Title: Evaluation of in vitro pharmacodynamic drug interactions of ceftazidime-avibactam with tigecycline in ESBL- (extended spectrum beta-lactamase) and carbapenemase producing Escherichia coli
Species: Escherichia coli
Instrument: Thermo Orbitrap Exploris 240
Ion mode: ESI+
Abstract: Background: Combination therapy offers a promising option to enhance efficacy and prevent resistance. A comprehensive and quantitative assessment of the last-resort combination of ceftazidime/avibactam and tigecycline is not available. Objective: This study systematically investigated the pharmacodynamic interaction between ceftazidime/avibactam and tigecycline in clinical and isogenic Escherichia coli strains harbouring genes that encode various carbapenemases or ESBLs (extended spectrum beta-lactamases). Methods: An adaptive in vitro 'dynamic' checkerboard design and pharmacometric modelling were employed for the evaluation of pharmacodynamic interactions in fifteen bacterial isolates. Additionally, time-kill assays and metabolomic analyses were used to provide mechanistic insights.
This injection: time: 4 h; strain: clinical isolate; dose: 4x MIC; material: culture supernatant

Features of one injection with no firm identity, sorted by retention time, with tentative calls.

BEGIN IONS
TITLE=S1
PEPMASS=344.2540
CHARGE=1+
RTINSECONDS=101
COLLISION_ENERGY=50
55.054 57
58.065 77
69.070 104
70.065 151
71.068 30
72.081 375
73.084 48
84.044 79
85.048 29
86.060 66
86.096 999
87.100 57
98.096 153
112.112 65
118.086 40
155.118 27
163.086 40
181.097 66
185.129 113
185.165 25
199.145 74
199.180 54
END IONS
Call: Tentatively Leu-Ile-Val, CCC(C)C(NC(=O)C(N)CC(C)C)C(=O)NC(C(=O)O)C(C)C or a related isomer (C17H33N3O4, [M+H]+). Confidence 0.51. The spectrum may be mixed.
Fragment ions: 199.180: C11H23N2O+; 185.129: C9H17N2O2+; 181.097: C9H13N2O2+; 112.112: C7H14N+; 98.096: C6H12N+; 86.096: C5H12N+; 86.060: C4H8NO+; 84.044: C4H6NO+; 72.081: C4H10N+; 70.065: C4H8N+; 69.070: C5H9+; 58.065: C3H8N+; 55.054: C4H7+

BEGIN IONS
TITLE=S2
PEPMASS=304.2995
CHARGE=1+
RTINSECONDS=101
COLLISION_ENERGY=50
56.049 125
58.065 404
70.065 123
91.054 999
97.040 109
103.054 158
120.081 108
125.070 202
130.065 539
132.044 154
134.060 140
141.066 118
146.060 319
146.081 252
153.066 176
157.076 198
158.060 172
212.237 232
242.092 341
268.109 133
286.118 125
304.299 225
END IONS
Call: [M]+ of C21H38N; probably Benzododecinium, CCCCCCCCCCCC[N+](C)(C)Cc1ccccc1 or a near isomer. The spectrum may be mixed.

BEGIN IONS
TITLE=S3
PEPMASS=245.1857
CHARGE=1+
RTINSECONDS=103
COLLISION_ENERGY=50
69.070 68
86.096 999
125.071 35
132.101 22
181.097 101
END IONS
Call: Tentatively H-Leu-Ile-OH, CCC(C)C(NC(=O)C(N)CC(C)C)C(=O)O or a related isomer (C12H24N2O3, [M+H]+). Likely class: Carboxylic acids and derivatives. Confidence 0.57.
Fragment ions: 86.096: C5H12N+; 69.070: C5H9+

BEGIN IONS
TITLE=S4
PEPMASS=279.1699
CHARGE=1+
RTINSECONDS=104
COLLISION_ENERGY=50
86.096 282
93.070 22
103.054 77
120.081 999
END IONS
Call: Tentatively H-Phe-Leu-OH, CC(C)CC(NC(=O)C(N)Cc1ccccc1)C(=O)O or a related isomer (C15H22N2O3, [M+H]+). Likely class: Carboxylic acids and derivatives. Confidence 0.55.
Fragment ions: 120.081: C8H10N+; 103.054: C8H7+; 86.096: C5H12N+

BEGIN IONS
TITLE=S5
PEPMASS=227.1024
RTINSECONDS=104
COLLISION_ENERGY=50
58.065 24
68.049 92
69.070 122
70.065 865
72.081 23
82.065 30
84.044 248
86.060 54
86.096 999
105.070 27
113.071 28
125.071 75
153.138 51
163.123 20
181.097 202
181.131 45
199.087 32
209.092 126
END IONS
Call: Tentatively Cyclo(Pro-Glu), O=C(O)CCC1NC(=O)C2CCCN2C1=O or a related isomer (C10H14N2O4, [M+H]+). Likely class: Carboxylic acids and derivatives. Confidence 0.58. The spectrum may be mixed.
Structure candidates for C10H14N2O4 [M+H]+, most likely first: Cyclo(Pro-Glu), O=C(O)CCC1NC(=O)C2CCCN2C1=O, p=0.58; CC(C(=O)O)N1CC(=O)N2CCCC2C1=O, p=0.04; other, p=0.38
Fragment ions: 209.092: C10H13N2O3+; 181.097: C9H13N2O2+; 125.071: C6H9N2O+; 86.096: C5H12N+; 86.060: C4H8NO+; 84.044: C4H6NO+; 70.065: C4H8N+; 69.070: C5H9+; 68.049: C4H6N+

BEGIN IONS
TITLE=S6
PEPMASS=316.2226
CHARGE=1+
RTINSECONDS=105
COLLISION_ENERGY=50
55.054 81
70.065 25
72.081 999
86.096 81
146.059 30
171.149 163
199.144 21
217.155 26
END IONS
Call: [M+H]+ of C15H29N3O4; probably CC(C)C(N)C(=O)NC(C(=O)NC(C(=O)O)C(C)C)C(C)C or a near isomer. Likely class: Polypeptides. Confidence 0.77.
Structure candidates for C15H29N3O4 [M+H]+, most likely first: CC(C)C(N)C(=O)NC(C(=O)NC(C(=O)O)C(C)C)C(C)C, p=0.77; other, p=0.23
Fragment ions: 171.149: C9H19N2O+; 86.096: C5H12N+; 72.081: C4H10N+; 55.054: C4H7+

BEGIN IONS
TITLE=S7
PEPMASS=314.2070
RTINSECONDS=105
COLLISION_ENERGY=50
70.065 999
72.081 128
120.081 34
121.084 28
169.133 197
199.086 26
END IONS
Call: Tentatively Pro-Val-Val, CC(C)C(NC(=O)C(NC(=O)C1CCCN1)C(C)C)C(=O)O or a related isomer (C15H27N3O4, [M+H]+). Confidence 0.67.
Structure candidates for C15H27N3O4 [M+H]+, most likely first: Pro-Val-Val, CC(C)C(NC(=O)C(NC(=O)C1CCCN1)C(C)C)C(=O)O, p=0.67; other, p=0.33
Fragment ions: 169.133: C9H17N2O+; 72.081: C4H10N+; 70.065: C4H8N+

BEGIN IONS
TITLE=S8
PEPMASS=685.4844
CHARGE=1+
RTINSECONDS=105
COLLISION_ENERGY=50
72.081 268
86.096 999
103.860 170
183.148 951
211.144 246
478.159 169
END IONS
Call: Small ions: 86.096 C5H12N+, 72.081 C4H10N+. Formula: undetermined. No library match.
